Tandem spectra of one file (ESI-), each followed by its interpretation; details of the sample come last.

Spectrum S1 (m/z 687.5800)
642.5809 <100>
641.5704 <92> C39H77O6-
Ion formula probably C40H79O8-. This scan alone may not settle the call. RT = 10.3 min

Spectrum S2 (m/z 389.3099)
345.3131 <18>
329.2883 <100> C20H41OS-
Ion formula probably C22H45O3S-. Another ion of the same compound would help confirm this. RT = 10.3 min

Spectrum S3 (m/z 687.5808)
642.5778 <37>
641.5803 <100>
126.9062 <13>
Reads as inorganic or metal-containing ion. RT = 10.2 min

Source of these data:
Sample origin: Asparagopsis taxiformis
Mass spectrometer: Bruker timsTOF
Preparation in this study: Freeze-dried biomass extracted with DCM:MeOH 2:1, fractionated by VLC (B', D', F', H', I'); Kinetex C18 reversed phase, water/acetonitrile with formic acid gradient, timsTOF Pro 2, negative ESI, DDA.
Run details: sampling year: 2023; time: Summer; material: gametophyte thalli; site: Bat galim; temp: 28
Data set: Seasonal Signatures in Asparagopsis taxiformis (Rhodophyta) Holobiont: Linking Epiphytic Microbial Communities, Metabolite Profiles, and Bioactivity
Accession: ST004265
